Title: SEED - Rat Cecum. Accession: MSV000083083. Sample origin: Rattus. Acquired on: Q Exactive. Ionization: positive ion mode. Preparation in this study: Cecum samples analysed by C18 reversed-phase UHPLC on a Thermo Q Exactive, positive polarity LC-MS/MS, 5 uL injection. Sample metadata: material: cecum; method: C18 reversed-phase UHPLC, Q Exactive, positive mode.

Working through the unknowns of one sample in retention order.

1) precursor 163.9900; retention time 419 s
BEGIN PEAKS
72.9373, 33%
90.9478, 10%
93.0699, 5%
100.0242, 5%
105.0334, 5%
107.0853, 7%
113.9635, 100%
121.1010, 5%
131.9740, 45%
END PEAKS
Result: Likely inorganic or metal-containing ion.

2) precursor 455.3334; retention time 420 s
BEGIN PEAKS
115.0364, 42% [C3H8NaO3+]
363.2855, 2% [C21H40NaO3+ (C3H8O3 lost)]
455.3335, 100% [precursor]
END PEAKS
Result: C24H48NaO6+; most likely C24H48O6 as [M+Na]+. No structure assigned.

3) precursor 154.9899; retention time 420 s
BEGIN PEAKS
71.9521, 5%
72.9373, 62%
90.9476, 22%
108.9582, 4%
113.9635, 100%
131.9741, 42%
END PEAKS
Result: Likely inorganic or metal-containing ion.

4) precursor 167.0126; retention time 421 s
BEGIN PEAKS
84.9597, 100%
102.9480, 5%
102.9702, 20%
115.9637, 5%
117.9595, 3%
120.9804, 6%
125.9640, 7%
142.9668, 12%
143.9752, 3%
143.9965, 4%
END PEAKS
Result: Likely inorganic or metal-containing ion.

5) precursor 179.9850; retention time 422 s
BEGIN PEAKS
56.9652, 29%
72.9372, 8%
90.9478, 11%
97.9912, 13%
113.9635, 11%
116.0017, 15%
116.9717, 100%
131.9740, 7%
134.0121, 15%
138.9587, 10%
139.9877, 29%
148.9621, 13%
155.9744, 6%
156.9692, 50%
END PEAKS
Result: Likely inorganic or metal-containing ion.

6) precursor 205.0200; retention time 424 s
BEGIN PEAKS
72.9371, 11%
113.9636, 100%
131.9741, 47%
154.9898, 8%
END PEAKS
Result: Likely inorganic or metal-containing ion.

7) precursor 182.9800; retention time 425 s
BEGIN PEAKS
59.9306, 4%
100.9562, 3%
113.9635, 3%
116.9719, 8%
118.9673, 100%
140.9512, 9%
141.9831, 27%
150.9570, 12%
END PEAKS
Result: Likely inorganic or metal-containing ion.

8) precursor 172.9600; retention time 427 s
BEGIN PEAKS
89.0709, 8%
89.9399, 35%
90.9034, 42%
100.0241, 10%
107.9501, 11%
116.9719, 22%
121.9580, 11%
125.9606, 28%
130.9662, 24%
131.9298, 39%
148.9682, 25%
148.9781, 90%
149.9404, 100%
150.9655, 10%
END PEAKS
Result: Likely inorganic or metal-containing ion.

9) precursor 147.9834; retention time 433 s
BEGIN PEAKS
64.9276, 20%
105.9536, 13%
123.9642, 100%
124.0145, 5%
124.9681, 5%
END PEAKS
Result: Likely inorganic or metal-containing ion.

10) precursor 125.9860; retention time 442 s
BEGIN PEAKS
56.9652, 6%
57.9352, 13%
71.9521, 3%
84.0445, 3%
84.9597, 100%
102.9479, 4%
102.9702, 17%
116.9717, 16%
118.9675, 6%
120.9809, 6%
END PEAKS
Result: Likely inorganic or metal-containing ion.

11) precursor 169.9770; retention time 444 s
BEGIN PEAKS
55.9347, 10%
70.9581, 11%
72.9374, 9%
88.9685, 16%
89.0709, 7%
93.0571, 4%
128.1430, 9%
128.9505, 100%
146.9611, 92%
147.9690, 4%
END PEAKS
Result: Likely inorganic or metal-containing ion.

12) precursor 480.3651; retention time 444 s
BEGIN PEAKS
52.8998, 1%
164.1035, 2% [C8H15NNaO+]
167.9416, 2%
202.8289, 2%
292.2242, 28% [C16H31NNaO2+]
293.2279, 2%
480.3653, 100% [precursor]
END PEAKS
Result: Ion formula probably C26H51NNaO5+.

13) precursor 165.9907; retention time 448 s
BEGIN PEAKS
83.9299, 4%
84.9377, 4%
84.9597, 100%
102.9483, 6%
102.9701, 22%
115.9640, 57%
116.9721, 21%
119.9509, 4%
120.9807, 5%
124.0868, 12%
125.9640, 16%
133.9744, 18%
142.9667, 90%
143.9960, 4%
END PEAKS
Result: Likely inorganic or metal-containing ion.

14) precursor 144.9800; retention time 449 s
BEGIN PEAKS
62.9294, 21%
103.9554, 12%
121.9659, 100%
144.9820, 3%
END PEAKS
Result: Likely inorganic or metal-containing ion. This scan alone may not settle the call.

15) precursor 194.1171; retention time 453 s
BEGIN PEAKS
58.0655, 19% [C3H8N+]
71.9404, 5%
71.9520, 14%
107.0489, 2%
111.9681, 13%
112.9666, 12%
112.9784, 4%
129.9786, 6%
130.9662, 8%
130.9774, 6%
130.9887, 5%
135.0438, 61% [C8H7O2+ (C3H9N lost)]
148.9771, 17%
194.1172, 100% [precursor]
END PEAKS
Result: C11H16NO2+; most likely C11H16NO2 as [M]+. No structure assigned.
Ranked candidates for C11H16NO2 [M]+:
  (4-carboxyphenyl)methyl-trimethylazanium, C[N+](C)(C)Cc1ccc(C(=O)O)cc1: 0.53
  something else: 0.47

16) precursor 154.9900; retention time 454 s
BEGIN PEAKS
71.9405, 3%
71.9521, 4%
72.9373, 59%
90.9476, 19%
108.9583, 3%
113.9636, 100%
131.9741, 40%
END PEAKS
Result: Likely inorganic or metal-containing ion.

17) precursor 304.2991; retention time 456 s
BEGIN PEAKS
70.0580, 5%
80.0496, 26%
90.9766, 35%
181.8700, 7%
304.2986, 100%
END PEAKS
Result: Ion formula C21H38N+; adduct and structure open.

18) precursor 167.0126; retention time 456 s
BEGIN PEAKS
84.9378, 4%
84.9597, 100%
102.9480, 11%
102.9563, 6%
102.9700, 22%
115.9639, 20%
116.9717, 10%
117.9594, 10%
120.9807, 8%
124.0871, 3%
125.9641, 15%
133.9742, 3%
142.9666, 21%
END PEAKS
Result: Likely inorganic or metal-containing ion.

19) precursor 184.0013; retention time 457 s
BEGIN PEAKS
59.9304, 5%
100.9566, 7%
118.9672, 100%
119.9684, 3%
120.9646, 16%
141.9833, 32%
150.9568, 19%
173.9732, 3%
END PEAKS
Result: Likely inorganic or metal-containing ion.

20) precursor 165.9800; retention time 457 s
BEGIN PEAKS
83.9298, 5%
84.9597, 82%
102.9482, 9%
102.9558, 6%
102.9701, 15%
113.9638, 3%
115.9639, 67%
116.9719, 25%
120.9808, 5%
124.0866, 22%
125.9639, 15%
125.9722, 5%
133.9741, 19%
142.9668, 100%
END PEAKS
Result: Likely inorganic or metal-containing ion.

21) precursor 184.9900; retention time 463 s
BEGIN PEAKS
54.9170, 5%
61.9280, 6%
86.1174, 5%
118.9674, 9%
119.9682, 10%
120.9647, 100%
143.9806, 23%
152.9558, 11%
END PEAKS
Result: Likely inorganic or metal-containing ion.

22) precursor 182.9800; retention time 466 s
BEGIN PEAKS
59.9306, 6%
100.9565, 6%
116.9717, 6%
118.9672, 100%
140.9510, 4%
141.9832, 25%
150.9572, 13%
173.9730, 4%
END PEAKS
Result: Likely inorganic or metal-containing ion.

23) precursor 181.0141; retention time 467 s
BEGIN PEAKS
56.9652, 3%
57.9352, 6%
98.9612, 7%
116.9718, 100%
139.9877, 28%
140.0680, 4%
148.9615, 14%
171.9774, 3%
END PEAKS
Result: Likely inorganic or metal-containing ion.

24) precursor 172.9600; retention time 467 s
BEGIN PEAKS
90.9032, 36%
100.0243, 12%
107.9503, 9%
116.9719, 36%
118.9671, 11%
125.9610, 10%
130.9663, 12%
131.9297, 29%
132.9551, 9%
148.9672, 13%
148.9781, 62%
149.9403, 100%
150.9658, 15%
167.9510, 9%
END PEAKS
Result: Likely inorganic or metal-containing ion.

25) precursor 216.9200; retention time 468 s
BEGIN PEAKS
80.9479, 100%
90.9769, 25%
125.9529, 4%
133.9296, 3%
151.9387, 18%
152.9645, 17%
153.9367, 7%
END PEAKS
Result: Likely inorganic or metal-containing ion.

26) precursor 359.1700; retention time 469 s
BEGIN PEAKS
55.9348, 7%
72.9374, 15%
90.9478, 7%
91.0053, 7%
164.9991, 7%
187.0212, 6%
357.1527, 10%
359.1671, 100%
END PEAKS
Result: Likely iron adduct ion: FeC17H35O2S+. This scan alone may not settle the call.

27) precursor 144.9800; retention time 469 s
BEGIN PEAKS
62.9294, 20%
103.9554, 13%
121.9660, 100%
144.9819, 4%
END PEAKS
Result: Likely inorganic or metal-containing ion. This scan alone may not settle the call.

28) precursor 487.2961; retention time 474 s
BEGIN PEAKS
57.0702, 40% [C4H9+]
77.0950, 5%
128.8964, 5%
246.0395, 7%
247.0640, 7%
263.0464, 41% [C13H12O4P+]
319.1095, 57% [C17H20O4P+]
375.1715, 100% [C21H28O4P+]
376.1711, 6%
405.4635, 7%
431.2320, 22%
458.4044, 6%
END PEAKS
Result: Tentatively CC(C)(C)c1cc2c(c(C(C)(C)C)c1)OP(=O)(O)Oc1c(cc(C(C)(C)C)cc1C(C)(C)C)C2 (C29H43O4P, [M+H]+). Class: Organic phosphoric acids and derivatives.
Ranked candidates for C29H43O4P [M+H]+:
  CC(C)(C)c1cc2c(c(C(C)(C)C)c1)OP(=O)(O)Oc1c(cc(C(C)(C)C)cc1C(C)(C)C)C2: 0.52
  CC(C)(C)c1ccc2c(C(C)(C)C)c1Cc1c(C(C)(C)C)ccc(c1C(C)(C)C)OP(=O)(O)O2: 0.04
  COP1(=O)Oc2c(cc(C(C)(C)C)cc2C(C)(C)C)-c2cc(C(C)(C)C)cc(C(C)(C)C)c2O1: 0.04
  CC(C)(C)c1cc2c(c(C(C)(C)C)c1)Cc1c(cc(C(C)(C)C)cc1C(C)(C)C)OP(=O)(O)O2: 0.04
  something else: 0.36

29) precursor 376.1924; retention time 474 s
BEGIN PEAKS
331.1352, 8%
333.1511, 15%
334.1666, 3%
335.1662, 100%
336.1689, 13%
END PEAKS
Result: Formula candidates: C21H30NO3S+ 0.09. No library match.
